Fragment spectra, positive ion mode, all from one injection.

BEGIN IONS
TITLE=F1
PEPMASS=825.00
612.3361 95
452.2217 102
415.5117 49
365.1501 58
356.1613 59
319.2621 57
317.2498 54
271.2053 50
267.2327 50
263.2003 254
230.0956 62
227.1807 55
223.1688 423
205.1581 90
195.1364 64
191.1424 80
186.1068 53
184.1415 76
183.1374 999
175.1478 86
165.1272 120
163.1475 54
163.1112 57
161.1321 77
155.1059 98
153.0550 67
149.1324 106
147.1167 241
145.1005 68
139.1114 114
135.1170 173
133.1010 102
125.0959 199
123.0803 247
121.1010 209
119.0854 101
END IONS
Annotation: By mass alone: 119.0854 C9H11+. No confident formula. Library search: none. Observed at 13.2 min.

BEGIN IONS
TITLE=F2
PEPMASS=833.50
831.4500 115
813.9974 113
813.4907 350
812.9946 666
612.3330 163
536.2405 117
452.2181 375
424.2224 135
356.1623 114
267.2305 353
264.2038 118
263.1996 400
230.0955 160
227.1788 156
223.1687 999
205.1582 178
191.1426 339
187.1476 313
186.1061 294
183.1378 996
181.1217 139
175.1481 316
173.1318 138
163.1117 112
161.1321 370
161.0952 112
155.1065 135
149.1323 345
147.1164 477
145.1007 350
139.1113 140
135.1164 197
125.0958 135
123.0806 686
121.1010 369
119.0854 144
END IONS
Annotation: By mass alone: 119.0854 C9H11+. No confident formula. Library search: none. Observed at 13.5 min.

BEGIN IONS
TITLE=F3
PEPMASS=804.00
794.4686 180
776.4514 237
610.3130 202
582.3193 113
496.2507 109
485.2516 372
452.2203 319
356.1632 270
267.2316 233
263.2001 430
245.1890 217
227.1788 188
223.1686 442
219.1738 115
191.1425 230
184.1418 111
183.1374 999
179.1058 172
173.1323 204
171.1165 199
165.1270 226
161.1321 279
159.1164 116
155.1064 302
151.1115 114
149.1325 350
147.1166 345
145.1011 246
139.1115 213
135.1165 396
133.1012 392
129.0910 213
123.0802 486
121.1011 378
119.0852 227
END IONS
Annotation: No confident formula. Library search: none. Observed at 13.4 min.

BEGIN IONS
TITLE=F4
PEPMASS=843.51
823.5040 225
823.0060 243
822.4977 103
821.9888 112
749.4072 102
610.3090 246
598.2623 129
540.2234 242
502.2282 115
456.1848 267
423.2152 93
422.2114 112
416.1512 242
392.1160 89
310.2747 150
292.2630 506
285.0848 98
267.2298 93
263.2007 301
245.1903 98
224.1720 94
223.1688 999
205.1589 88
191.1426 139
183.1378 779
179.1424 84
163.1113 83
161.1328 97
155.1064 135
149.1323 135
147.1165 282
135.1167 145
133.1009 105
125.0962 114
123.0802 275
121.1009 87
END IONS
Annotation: No confident formula. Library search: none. Observed at 13.5 min.

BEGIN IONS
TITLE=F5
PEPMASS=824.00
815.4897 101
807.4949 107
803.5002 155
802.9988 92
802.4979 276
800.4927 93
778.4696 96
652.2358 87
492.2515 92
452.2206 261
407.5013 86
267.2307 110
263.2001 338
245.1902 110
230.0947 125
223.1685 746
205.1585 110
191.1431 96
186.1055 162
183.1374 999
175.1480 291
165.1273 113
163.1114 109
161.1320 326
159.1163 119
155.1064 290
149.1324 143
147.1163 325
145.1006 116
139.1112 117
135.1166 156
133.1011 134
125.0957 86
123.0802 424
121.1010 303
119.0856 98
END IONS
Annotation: By mass alone: 119.0856 C9H11+. No confident formula. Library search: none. Observed at 13.4 min.

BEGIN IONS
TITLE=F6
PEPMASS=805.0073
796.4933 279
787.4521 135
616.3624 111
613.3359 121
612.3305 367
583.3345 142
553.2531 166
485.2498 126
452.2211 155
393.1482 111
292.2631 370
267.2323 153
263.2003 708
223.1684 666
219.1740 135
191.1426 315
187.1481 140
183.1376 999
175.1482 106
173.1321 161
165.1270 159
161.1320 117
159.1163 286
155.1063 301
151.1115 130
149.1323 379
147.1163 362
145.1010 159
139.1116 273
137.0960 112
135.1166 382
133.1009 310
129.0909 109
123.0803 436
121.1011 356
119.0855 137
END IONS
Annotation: By mass alone: 119.0855 C9H11+. No confident formula. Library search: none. Observed at 13.6 min.

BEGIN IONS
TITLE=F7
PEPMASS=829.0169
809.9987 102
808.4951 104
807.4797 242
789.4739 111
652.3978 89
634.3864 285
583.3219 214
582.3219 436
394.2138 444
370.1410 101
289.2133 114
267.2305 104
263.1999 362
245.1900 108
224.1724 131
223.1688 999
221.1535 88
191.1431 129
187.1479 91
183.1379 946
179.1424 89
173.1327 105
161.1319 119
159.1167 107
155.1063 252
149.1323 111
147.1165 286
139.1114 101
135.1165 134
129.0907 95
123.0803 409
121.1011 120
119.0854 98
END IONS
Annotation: By mass alone: 173.1327 C13H17+, 119.0854 C9H11+. No confident formula. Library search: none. Observed at 13.2 min.

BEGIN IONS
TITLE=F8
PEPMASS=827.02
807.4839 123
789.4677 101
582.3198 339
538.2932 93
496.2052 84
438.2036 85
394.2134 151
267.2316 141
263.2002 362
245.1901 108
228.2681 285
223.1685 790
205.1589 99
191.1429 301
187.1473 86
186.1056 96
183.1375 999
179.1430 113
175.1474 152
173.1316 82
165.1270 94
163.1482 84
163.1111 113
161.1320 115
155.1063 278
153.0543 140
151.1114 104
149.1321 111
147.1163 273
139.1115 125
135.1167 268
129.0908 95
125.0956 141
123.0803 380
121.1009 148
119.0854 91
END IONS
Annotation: By mass alone: 163.1482 C12H19+, 119.0854 C9H11+. No confident formula. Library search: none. Observed at 13.3 min.

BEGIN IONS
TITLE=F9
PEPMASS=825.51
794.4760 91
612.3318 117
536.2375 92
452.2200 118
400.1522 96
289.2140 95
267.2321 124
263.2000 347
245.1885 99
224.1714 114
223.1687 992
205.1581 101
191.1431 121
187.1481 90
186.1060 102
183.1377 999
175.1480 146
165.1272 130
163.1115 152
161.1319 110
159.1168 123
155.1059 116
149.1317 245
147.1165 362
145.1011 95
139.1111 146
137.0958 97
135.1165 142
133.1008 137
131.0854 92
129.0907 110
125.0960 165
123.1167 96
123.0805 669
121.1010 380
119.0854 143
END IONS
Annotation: By mass alone: 159.1168 C12H15+, 131.0854 C10H11+, 123.1167 C9H15+, 119.0854 C9H11+. No confident formula. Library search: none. Observed at 13.1 min.

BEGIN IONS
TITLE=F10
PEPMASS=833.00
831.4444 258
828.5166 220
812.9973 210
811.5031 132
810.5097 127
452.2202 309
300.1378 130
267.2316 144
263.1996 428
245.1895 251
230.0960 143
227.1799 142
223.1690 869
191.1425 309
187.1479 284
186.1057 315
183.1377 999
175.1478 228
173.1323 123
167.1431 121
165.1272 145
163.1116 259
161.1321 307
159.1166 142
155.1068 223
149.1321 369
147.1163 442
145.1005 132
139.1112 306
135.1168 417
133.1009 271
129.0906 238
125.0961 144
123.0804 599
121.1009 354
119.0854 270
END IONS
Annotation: By mass alone: 119.0854 C9H11+. No confident formula. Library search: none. Observed at 13.4 min.

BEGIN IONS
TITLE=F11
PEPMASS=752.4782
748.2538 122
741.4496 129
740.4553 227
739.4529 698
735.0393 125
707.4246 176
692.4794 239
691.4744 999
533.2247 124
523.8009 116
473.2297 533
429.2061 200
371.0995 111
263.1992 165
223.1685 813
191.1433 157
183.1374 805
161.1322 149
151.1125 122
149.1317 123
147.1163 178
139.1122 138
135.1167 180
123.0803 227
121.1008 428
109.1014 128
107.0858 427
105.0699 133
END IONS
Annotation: By mass alone: 151.1125 C10H15O+, 139.1122 C9H15O+, 109.1014 C8H13+, 107.0858 C8H11+, 105.0699 C8H9+. No confident formula. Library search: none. Observed at 13.4 min.

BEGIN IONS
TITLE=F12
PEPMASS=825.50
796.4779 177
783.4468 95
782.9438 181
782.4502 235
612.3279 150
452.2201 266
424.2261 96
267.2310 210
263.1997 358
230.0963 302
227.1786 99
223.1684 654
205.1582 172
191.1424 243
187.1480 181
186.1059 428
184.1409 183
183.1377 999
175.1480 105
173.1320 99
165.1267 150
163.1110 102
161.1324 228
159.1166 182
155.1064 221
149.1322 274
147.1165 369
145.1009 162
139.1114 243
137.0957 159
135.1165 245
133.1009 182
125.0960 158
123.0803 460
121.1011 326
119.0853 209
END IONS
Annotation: By mass alone: 119.0853 C9H11+. No confident formula. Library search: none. Observed at 13.4 min.

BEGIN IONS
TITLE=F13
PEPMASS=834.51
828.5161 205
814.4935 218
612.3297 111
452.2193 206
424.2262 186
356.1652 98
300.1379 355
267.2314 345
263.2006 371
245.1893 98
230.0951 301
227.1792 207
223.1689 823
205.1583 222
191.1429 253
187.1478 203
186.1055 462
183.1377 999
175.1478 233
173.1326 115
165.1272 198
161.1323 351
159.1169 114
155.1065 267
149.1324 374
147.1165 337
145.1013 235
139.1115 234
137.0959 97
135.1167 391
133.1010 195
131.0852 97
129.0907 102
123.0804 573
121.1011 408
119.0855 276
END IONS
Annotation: By mass alone: 173.1326 C13H17+, 159.1169 C12H15+, 119.0855 C9H11+. No confident formula. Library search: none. Observed at 13.2 min.

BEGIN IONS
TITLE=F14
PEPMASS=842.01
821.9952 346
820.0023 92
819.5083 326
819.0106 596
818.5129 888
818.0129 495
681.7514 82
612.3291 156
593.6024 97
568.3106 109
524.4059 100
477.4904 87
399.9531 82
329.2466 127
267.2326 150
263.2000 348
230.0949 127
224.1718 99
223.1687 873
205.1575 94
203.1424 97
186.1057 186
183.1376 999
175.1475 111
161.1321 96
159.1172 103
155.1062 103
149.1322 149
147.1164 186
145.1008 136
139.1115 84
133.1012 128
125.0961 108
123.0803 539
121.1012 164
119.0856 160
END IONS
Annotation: By mass alone: 159.1172 C12H15+, 119.0856 C9H11+. No confident formula. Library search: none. Observed at 13.2 min.

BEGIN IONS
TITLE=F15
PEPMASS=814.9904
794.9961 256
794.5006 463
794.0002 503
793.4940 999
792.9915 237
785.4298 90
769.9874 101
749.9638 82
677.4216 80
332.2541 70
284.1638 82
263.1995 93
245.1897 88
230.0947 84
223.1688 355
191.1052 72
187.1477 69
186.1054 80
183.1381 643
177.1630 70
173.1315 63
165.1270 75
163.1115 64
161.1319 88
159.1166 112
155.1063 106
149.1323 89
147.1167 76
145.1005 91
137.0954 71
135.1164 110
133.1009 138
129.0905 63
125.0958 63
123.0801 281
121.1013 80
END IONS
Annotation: No confident formula. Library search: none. Observed at 13.4 min.

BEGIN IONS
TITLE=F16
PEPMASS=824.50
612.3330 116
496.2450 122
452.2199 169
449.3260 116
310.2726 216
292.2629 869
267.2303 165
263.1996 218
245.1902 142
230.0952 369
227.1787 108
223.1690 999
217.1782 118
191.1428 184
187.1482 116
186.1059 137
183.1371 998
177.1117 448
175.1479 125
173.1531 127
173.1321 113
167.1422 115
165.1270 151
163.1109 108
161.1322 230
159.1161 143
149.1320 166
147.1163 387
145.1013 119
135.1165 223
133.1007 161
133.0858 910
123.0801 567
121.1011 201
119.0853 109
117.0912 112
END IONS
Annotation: By mass alone: 119.0853 C9H11+. No confident formula. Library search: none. Observed at 13.5 min.

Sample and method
Source: Theonella swinhoei
MS platform: Q Exactive
Preparation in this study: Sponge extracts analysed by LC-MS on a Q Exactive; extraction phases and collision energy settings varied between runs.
Study: Theonella swinhoei (white chemotype)
Accession: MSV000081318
